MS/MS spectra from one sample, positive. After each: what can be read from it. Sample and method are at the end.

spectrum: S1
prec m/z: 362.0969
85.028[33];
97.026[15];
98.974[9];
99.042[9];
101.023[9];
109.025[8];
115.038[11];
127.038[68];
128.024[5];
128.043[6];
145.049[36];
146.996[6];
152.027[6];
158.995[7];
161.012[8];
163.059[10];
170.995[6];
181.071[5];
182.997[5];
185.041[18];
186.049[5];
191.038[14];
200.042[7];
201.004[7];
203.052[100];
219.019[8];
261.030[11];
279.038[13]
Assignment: Small ions: 127.038 C6H7O3+, 115.038 C5H7O3+, 101.023 C4H5O3+, 85.028 C4H5O2+. Formula: undetermined. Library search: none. It comes off at 33 s.

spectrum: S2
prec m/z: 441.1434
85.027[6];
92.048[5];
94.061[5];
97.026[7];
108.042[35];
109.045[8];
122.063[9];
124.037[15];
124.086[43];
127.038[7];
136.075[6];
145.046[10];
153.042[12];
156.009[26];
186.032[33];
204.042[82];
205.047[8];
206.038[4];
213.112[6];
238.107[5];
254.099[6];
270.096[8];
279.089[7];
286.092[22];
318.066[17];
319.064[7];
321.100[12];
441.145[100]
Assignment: Small ions: 136.075 C8H10NO+, 127.038 C6H7O3+, 92.048 C6H6N+, 85.027 C4H5O2+. Ranked ion formulas (unconfirmed): C18H25N4O7S+, score 0.17. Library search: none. It comes off at 72 s.

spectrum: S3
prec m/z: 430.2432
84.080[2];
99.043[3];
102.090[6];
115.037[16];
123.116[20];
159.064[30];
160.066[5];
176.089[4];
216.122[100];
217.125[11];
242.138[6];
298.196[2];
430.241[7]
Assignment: [M+H]+ of C21H35NO8, probably COC(=O)CCC(=O)OCCN1C(C)(C)CC(OC(=O)CCC(=O)OC)CC1(C)C. Likely class: Carboxylic acids and derivatives. It comes off at 235 s.
Chance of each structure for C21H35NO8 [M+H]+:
0.78 COC(=O)CCC(=O)OCCN1C(C)(C)CC(OC(=O)CCC(=O)OC)CC1(C)C
0.22 not listed
Peak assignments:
430.241 C21H36NO8+ (precursor)
216.122 C10H18NO4+
176.089 C7H14NO4+
159.064 C7H11O4+ from *CCOC(=O)CCC(=O)OC
123.116 C9H15+
115.037 C5H7O3+ from *C(=O)CCC(=O)OC
102.090 C5H12NO+

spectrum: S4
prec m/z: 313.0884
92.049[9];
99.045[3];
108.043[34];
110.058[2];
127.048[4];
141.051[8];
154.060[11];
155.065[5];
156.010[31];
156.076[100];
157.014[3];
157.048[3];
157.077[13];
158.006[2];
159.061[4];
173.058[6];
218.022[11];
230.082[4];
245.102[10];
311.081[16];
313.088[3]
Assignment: Small ions: 108.043 C6H6NO+, 92.049 C6H6N+. Formula: undetermined. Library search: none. It comes off at 260 s.

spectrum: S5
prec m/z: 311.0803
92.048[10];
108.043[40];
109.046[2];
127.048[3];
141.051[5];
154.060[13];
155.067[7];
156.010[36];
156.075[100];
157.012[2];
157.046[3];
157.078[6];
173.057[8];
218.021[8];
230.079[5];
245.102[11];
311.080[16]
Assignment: [M+H]+ of C12H14N4O4S, probably Sulfadimethoxine, COc1cc(NS(=O)(=O)c2ccc(N)cc2)nc(OC)n1. Likely class: Benzene and substituted derivatives. It comes off at 262 s.
Chance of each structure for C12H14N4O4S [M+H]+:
0.79 Sulfadimethoxine, COc1cc(NS(=O)(=O)c2ccc(N)cc2)nc(OC)n1
0.09 sulphamoprine, COc1cc(OC)nc(NS(=O)(=O)c2ccc(N)cc2)n1
0.05 Sulfadoxine, COc1ncnc(NS(=O)(=O)c2ccc(N)cc2)c1OC
0.07 not listed
Peak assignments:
311.080 C12H15N4O4S+ (precursor)
218.021 C6H8N3O4S+ from *S(=O)(=O)Nc1cc(OC)nc(OC)n1
156.075 C6H10N3O2+ from *Nc1cc(OC)nc(OC)n1
156.010 C6H6NO2S+ from *S(=O)(=O)c1ccc(N)cc1
154.060 C6H8N3O2+ from *Nc1cc(OC)nc(OC)n1
108.043 C6H6NO+
92.048 C6H6N+ from *c1ccc(N)cc1

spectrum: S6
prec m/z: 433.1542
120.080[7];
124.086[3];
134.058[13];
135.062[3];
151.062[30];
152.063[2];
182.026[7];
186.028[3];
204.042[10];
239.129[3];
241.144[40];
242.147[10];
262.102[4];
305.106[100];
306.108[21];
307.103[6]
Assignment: Small ions: 120.080 C8H10N+. Ranked ion formulas (unconfirmed): C20H25N4O5S+, score 0.38. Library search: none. It comes off at 271 s.

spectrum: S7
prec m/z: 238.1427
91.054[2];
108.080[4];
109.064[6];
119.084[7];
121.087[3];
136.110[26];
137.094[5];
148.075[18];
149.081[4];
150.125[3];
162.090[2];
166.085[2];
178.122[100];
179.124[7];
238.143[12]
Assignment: Likely formula C13H19NO3 ([M+H]+, ion C13H20NO3+). It comes off at 330 s.
Peak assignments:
238.143 C13H20NO3+ (precursor)
178.122 C11H16NO+ loss of C2H4O2
148.075 C9H10NO+ loss of C4H10O2
137.094 C9H13O+
136.110 C9H14N+
119.084 C9H11+
109.064 C7H9O+

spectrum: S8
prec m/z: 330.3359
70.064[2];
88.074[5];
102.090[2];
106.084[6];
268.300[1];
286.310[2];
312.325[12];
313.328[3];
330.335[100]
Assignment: Small ions: 106.084 C4H12NO2+, 88.074 C4H10NO+, 70.064 C4H8N+. Formula: undetermined. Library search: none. It comes off at 425 s.

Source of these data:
Source given for the study: food metagenome
Instrument: maXis
Study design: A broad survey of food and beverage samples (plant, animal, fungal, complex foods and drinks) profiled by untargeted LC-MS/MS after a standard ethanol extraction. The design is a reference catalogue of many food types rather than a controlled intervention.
Sample metadata: extract: ethanol-water (19:1); food category: food_source_complex; setting: solid material, frozen; method: C18 reverse phase UHPLC, ESI positive, Bruker maXis impact HD; material: Gumdrops
Study: GFOP - Food - Beverage - Data set 1
